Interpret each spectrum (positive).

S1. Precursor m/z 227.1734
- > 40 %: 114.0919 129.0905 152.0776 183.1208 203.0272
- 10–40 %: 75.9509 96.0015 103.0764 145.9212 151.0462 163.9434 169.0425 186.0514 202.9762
The ion at 114.0919 would be the monomer if this is a proton-bound dimer. Small ions: 103.0764 C5H11O2+. Elutes at 1.2 min.

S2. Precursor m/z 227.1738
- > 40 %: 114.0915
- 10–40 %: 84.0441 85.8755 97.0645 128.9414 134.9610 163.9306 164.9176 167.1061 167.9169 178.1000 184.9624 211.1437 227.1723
The ion at 114.0915 would be the monomer if this is a proton-bound dimer. Small ions: 84.0441 C4H6NO+. Often a marker: 84.0441 (glutamate or glutamine fragment); isomers are possible. Elutes at 1.2 min.

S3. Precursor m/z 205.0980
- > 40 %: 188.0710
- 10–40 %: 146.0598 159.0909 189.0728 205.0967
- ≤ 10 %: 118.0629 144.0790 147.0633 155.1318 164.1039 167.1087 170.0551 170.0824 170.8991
[M+H]+ of C11H12N2O2, probably Tryptophan, NC(Cc1c[nH]c2ccccc12)C(=O)O. Likely class: Indoles and derivatives. This scan alone may not settle the call. Estimated probability 0.87. Elutes at 1.3 min.
Possible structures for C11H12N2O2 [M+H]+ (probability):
- Tryptophan, NC(Cc1c[nH]c2ccccc12)C(=O)O 0.87
- something else 0.13
Peak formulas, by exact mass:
- 205.0967: precursor
- 188.0710: C11H10NO2+ loss of NH3
- 159.0909: C10H11N2+ tryptophan immonium
- 146.0598: C9H8NO+ loss of C2H5NO

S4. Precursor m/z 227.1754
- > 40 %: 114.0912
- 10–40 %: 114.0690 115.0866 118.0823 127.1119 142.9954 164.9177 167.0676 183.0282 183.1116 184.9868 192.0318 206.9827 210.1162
Tentative composition C12H23N2O2+. This scan alone may not settle the call. Elutes at 1.3 min.

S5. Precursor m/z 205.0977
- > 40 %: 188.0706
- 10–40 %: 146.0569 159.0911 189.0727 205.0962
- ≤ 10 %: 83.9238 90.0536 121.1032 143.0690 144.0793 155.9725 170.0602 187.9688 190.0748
[M+H]+ of C11H12N2O2, probably Tryptophan, NC(Cc1c[nH]c2ccccc12)C(=O)O. Likely class: Indoles and derivatives. Estimated probability 0.88. Elutes at 1.4 min.
Possible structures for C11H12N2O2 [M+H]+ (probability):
- Tryptophan, NC(Cc1c[nH]c2ccccc12)C(=O)O 0.88
- something else 0.12
Peak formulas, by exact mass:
- 205.0962: precursor
- 188.0706: C11H10NO2+ loss of NH3
- 170.0602: C11H8NO+ loss of H2O + NH3
- 159.0911: C10H11N2+ tryptophan immonium

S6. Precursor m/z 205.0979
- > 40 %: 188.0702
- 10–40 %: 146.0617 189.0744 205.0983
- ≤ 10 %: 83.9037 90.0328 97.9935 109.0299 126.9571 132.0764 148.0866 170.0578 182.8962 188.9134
[M+H]+ of C11H12N2O2, probably Tryptophan, NC(Cc1c[nH]c2ccccc12)C(=O)O. Likely class: Indoles and derivatives. This scan alone may not settle the call. Estimated probability 0.87. Elutes at 1.4 min.
Possible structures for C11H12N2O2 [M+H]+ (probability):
- Tryptophan, NC(Cc1c[nH]c2ccccc12)C(=O)O 0.87
- something else 0.13
Peak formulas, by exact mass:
- 205.0983: precursor
- 188.0702: C11H10NO2+ loss of NH3
- 90.0328: C6H4N+ loss of C5H9NO2

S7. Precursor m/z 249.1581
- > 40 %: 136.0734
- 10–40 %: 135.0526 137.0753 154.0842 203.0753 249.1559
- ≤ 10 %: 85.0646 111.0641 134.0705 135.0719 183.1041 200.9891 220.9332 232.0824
Unknown. Elutes at 1.4 min.

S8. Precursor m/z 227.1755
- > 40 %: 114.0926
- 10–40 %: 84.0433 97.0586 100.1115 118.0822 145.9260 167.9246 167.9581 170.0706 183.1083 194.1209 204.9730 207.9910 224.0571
Tentative composition C12H23N2O2+. This scan alone may not settle the call. Elutes at 1.4 min.

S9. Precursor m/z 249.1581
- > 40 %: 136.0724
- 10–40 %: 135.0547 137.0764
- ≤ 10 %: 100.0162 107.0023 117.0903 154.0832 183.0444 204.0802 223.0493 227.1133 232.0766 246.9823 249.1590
Tentative composition C12H22N2NaO2+. Another ion of the same compound would help confirm this. Estimated probability 0.61. Elutes at 1.5 min.
Peak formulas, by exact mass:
- 249.1590: precursor
- 154.0832: C6H13NNaO2+ loss of C6H9N
- 136.0724: C6H11NNaO+ loss of C6H11NO
- 117.0903: C6H13O2+ loss of C6H9N2Na

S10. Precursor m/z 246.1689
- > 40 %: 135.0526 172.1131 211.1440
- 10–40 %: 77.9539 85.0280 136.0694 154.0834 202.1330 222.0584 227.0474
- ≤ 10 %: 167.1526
Small ions: 85.0280 C4H5O2+. Elutes at 1.6 min.

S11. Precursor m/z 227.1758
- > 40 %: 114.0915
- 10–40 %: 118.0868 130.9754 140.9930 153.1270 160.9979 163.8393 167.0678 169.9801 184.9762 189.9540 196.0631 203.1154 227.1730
Tentative composition C12H23N2O2+. This scan alone may not settle the call. Some main peaks are unassigned, so the spectrum may be mixed. Elutes at 1.6 min.

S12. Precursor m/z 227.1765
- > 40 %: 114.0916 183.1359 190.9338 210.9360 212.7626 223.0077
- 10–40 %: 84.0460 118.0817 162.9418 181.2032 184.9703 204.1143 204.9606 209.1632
The ion at 114.0916 would be the monomer if this is a proton-bound dimer. Precursor loses H2O to 209.1632. Elutes at 1.6 min.

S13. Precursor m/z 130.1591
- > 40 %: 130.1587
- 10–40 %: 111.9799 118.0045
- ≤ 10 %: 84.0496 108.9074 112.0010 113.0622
Tentative composition C8H20N+. This scan alone may not settle the call. Elutes at 2.1 min.

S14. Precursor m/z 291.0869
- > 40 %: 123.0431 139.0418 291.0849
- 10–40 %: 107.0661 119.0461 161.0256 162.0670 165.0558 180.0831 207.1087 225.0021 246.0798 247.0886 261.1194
Tentative composition C15H15O6+. This scan alone may not settle the call. Some main peaks are unassigned, so the spectrum may be mixed. Elutes at 2.1 min.

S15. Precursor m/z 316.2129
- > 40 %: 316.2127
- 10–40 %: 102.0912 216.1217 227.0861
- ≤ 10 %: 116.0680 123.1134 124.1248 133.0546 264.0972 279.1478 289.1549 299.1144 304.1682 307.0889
Tentative composition C16H30NO5+. This scan alone may not settle the call. Elutes at 2.2 min.

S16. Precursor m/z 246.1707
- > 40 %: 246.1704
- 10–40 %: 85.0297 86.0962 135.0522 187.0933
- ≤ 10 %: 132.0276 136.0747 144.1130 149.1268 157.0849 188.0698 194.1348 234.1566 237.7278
Small ions: 86.0962 C5H12N+. Often a marker: 86.0962 (leucine or isoleucine immonium); isomers are possible. Elutes at 2.2 min.

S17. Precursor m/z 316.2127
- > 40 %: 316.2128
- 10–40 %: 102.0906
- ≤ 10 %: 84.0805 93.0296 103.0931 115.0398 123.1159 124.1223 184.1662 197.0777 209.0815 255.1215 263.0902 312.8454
Tentative composition C16H30NO5+. This scan alone may not settle the call. Estimated probability 0.50. Elutes at 2.4 min.
Possible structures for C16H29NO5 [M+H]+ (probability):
- COC(=O)CCC(=O)OCCN1C(C)(C)CC(O)CC1(C)C 0.17
- C=C(CC(=O)OC)OOCCN1C(C)(C)CC(O)CC1(C)C 0.03
- something else 0.80
Peak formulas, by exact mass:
- 316.2128: precursor
- 123.1159: C9H15+ loss of C7H15NO5
- 115.0398: C5H7O3+
- 102.0906: C5H12NO+
- 84.0805: C5H10N+

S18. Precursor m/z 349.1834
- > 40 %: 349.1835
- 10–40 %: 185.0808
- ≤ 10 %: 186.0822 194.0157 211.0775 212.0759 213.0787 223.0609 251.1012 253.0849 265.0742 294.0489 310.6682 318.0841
Not annotated. Elutes at 2.4 min.

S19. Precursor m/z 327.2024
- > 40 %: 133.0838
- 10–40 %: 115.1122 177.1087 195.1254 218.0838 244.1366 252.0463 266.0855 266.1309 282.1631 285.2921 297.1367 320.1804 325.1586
Small ions: 115.1122 C7H15O+. Elutes at 2.4 min.

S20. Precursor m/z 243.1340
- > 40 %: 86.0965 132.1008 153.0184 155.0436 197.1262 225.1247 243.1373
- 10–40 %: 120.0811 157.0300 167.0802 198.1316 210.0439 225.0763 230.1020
Precursor loses CH2O2 to 197.1262. Small ions: 120.0811 C8H10N+, 86.0965 C5H12N+. Often a marker: 120.0811 (phenylalanine immonium), 86.0965 (leucine or isoleucine immonium); isomers are possible. Elutes at 2.4 min.

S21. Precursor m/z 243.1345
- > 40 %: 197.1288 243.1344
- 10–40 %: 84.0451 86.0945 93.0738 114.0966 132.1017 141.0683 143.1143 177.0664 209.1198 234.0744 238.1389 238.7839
Tentative composition C11H19N2O4+. Elutes at 2.5 min.

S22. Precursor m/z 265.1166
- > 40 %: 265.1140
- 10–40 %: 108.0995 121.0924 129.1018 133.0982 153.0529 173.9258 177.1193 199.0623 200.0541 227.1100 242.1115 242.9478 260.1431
Tentative composition C11H18N2NaO4+. Another ion of the same compound would help confirm this. Elutes at 2.5 min.

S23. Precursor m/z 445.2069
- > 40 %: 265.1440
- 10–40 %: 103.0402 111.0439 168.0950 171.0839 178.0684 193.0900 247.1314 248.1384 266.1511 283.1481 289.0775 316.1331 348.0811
Precursor loses C6H10O5 to 283.1481. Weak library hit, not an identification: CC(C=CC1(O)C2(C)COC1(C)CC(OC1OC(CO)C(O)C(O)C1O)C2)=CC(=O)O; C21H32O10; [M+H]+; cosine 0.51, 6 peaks. Elutes at 2.6 min.

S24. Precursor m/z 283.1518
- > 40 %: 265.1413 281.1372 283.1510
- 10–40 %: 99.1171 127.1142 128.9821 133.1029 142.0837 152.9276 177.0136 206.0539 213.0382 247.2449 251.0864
Small ions: 99.1171 C7H15+. Elutes at 2.6 min.

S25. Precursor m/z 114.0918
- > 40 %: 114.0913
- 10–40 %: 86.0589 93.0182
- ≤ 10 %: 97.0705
Likely formula C6H11NO ([M+H]+, ion C6H12NO+). Elutes at 2.6 min.

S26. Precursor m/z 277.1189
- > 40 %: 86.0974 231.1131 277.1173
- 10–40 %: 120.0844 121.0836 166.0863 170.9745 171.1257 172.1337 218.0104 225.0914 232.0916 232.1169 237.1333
Small ions: 86.0974 C5H12N+. Often a marker: 86.0974 (leucine or isoleucine immonium); isomers are possible. Candidate ion formulas, none certain: C14H17N2O4+ (32% of fragment height). Elutes at 2.6 min.

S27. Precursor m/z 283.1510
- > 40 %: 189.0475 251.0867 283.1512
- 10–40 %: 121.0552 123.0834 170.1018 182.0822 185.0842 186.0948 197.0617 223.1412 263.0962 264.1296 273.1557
Unknown. Elutes at 2.6 min.

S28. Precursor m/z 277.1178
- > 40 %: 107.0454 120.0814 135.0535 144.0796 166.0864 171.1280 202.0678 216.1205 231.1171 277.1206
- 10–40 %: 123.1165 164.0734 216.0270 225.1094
Small ions: 123.1165 C9H15+, 120.0814 C8H10N+. Often a marker: 120.0814 (phenylalanine immonium); isomers are possible. Elutes at 2.7 min.

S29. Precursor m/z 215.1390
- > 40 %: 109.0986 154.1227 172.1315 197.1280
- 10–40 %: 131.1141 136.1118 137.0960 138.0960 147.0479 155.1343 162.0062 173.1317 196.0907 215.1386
Precursor loses HNCO to 172.1315. Small ions: 136.1118 C9H14N+. Elutes at 2.7 min.

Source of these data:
Sample origin: Homo sapiens
Mass spectrometer: maXis
Extract: ethanol-water (1:1)
Method: C18 reverse phase, ESI positive, maXis
Clinical group: healthy
Material: hand skin swab
Project: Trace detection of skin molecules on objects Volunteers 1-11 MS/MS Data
